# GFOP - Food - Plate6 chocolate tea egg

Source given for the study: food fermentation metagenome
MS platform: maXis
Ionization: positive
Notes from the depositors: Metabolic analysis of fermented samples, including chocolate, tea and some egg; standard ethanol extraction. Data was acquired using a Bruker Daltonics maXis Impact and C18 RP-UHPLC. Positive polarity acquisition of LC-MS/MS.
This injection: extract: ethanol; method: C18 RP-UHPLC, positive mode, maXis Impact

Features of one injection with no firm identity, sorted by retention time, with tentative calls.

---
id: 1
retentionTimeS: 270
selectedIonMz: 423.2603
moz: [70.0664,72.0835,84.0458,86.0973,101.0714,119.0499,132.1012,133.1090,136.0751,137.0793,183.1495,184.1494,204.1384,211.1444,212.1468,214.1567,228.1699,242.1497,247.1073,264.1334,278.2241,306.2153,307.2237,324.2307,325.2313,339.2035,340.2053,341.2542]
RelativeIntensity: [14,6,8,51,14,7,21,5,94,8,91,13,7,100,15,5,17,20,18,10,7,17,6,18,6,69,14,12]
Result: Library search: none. Formula candidates: C21H35N4O5+ 0.17. Fragments with one fitting formula: 101.0714 C4H9N2O+.

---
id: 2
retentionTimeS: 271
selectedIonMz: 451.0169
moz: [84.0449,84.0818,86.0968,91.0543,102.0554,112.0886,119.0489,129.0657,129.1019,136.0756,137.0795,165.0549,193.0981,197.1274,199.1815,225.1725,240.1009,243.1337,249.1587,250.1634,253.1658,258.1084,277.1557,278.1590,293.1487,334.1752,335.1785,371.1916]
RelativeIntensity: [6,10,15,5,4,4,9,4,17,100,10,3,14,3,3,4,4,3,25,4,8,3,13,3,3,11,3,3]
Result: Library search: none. No formula scored well. Fragments with one fitting formula: 136.0756 C8H10NO+, 86.0968 C5H12N+, 84.0449 C4H6NO+.

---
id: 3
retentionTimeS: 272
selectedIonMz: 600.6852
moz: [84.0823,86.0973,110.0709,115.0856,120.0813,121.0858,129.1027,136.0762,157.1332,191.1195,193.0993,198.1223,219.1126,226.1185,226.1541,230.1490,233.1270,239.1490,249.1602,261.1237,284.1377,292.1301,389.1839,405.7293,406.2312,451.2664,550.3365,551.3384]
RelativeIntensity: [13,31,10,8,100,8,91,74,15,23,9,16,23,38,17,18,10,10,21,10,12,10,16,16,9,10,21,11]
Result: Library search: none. No formula scored well. Fragments with one fitting formula: 136.0762 C8H10NO+, 129.1027 C6H13N2O+, 120.0813 C8H10N+, 110.0709 C5H8N3+.

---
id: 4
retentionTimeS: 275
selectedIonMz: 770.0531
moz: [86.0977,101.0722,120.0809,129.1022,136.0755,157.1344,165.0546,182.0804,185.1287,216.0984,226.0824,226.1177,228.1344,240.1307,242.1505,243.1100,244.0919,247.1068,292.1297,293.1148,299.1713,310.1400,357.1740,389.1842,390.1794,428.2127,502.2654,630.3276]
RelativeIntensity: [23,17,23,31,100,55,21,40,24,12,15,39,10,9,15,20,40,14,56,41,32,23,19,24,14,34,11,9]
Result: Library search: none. No formula scored well. Fragments with one fitting formula: 157.1344 C8H17N2O+, 120.0809 C8H10N+.

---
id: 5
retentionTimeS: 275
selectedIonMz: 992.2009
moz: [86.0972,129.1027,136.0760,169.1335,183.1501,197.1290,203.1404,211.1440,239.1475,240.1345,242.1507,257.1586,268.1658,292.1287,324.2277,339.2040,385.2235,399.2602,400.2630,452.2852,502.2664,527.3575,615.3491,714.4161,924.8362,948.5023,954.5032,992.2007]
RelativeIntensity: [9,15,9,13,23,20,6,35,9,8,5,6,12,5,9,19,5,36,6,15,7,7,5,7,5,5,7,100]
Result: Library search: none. No formula scored well. Fragments with one fitting formula: 136.0760 C8H10NO+, 129.1027 C6H13N2O+, 86.0972 C5H12N+.

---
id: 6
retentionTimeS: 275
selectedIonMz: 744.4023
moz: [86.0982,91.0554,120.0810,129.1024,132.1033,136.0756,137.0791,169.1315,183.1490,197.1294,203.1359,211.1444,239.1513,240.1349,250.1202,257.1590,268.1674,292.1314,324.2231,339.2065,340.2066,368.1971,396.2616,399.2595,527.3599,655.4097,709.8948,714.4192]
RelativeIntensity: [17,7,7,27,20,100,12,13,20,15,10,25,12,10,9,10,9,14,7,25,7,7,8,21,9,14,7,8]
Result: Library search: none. No formula scored well. Fragments with one fitting formula: 129.1024 C6H13N2O+, 120.0810 C8H10N+.

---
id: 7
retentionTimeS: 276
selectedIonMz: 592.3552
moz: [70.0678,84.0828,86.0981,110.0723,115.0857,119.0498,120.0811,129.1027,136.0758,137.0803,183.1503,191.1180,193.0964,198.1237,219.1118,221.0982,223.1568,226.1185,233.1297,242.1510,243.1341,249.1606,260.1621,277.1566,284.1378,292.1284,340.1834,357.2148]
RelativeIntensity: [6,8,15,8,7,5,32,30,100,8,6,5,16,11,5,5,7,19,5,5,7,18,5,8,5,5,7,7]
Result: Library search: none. No formula scored well. Fragments with one fitting formula: 136.0758 C8H10NO+, 129.1027 C6H13N2O+, 120.0811 C8H10N+.

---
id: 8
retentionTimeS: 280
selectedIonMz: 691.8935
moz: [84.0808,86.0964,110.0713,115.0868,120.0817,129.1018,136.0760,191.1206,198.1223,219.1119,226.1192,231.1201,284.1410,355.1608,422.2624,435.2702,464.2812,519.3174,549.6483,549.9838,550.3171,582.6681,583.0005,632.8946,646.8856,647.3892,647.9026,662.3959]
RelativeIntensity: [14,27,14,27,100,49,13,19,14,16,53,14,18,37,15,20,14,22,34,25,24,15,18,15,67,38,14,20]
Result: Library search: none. No formula scored well. Losses from the precursor: CO2 to 647.9026. Fragments with one fitting formula: 136.0760 C8H10NO+, 115.0868 C5H11N2O+, 110.0713 C5H8N3+, 86.0964 C5H12N+, 84.0808 C5H10N+.

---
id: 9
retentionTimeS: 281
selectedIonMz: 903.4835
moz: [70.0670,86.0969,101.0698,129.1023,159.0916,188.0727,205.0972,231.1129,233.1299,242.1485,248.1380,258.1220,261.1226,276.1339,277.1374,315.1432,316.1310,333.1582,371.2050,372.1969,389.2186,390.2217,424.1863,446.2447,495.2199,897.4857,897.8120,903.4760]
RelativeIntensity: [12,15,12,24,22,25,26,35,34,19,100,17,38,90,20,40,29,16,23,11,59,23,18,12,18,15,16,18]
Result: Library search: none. No formula scored well. Fragments with one fitting formula: 159.0916 C10H11N2+, 129.1023 C6H13N2O+, 86.0969 C5H12N+.

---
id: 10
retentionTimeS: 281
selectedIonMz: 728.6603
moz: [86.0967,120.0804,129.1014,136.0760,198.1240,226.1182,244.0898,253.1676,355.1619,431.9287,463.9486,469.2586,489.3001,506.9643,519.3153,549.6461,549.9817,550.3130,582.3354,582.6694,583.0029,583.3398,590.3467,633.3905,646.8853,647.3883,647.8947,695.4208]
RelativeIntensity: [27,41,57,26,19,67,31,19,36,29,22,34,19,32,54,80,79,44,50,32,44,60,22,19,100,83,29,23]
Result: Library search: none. No formula scored well. Fragments with one fitting formula: 136.0760 C8H10NO+, 86.0967 C5H12N+.

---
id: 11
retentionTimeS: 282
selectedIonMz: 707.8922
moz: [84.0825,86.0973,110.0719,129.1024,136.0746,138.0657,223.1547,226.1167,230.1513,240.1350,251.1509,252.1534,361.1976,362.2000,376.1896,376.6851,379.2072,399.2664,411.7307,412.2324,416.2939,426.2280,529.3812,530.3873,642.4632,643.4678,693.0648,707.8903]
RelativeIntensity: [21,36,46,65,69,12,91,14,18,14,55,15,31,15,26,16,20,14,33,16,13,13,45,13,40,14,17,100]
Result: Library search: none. No formula scored well. Fragments with one fitting formula: 129.1024 C6H13N2O+.

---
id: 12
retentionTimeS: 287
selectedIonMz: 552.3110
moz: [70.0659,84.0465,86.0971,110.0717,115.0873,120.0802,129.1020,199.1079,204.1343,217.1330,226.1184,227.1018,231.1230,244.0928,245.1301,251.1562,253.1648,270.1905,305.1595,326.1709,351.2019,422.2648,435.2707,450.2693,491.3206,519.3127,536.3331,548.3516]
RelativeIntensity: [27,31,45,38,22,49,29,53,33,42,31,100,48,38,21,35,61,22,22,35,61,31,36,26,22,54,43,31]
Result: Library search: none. No formula scored well. Fragments with one fitting formula: 115.0873 C5H11N2O+, 110.0717 C5H8N3+, 86.0971 C5H12N+.

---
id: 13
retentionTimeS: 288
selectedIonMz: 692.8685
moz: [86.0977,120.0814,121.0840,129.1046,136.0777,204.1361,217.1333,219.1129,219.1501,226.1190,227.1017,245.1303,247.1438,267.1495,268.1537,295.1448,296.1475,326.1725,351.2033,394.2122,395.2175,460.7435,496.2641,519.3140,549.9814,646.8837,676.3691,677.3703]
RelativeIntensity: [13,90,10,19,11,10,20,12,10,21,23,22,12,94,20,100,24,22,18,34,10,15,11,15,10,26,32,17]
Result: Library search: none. No formula scored well. Fragments with one fitting formula: 120.0814 C8H10N+.

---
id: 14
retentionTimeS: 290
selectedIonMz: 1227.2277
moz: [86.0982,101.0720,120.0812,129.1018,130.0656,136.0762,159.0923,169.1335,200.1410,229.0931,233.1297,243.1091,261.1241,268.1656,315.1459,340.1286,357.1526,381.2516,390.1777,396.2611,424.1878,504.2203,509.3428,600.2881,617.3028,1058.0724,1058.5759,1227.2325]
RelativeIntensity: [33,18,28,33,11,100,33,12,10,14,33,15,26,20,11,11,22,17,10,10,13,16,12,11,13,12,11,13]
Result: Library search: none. No formula scored well. Fragments with one fitting formula: 159.0923 C10H11N2+, 136.0762 C8H10NO+, 130.0656 C9H8N+, 120.0812 C8H10N+.

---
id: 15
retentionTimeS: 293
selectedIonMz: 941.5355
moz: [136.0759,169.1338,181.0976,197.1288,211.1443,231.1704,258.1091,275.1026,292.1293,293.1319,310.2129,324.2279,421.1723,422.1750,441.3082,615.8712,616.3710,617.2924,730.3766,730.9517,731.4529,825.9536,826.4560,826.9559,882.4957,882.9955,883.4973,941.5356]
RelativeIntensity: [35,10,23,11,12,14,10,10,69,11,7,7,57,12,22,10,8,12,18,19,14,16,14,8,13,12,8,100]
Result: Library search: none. No formula scored well. Fragments with one fitting formula: 169.1338 C9H17N2O+, 136.0759 C8H10NO+.

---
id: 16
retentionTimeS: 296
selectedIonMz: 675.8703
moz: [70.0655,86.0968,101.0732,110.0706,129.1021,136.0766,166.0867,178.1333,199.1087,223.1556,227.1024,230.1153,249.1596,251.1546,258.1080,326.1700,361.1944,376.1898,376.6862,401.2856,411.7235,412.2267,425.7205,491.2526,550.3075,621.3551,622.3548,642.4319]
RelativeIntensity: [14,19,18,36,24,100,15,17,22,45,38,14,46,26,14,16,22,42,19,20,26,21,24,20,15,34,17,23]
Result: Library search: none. No formula scored well. Fragments with one fitting formula: 136.0766 C8H10NO+, 86.0968 C5H12N+, 70.0655 C4H8N+.

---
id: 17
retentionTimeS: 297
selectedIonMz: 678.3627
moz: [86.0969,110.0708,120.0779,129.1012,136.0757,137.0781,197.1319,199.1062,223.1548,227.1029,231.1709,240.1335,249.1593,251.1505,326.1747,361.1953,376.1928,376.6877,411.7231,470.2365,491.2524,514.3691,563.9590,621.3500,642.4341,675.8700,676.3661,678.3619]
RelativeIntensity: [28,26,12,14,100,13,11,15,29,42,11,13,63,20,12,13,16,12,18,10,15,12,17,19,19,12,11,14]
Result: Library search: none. No formula scored well. Fragments with one fitting formula: 136.0757 C8H10NO+, 86.0969 C5H12N+.

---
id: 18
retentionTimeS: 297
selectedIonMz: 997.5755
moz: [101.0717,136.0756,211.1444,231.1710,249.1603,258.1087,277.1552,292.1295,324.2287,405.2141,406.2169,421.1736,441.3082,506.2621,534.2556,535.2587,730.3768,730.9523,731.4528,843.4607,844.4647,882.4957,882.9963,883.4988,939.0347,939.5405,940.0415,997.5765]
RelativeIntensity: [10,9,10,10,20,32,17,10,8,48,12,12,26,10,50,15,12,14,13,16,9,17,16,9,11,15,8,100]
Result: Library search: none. No formula scored well. Fragments with one fitting formula: 101.0717 C4H9N2O+.

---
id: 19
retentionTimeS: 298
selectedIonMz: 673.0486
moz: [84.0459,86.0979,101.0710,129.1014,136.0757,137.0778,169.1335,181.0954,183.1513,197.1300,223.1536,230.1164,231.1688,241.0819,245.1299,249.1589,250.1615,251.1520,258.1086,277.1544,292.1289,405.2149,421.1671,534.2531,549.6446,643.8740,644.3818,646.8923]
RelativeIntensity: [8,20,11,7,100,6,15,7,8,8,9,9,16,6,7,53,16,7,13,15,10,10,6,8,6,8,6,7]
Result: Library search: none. No formula scored well. Fragments with one fitting formula: 136.0757 C8H10NO+, 101.0710 C4H9N2O+.
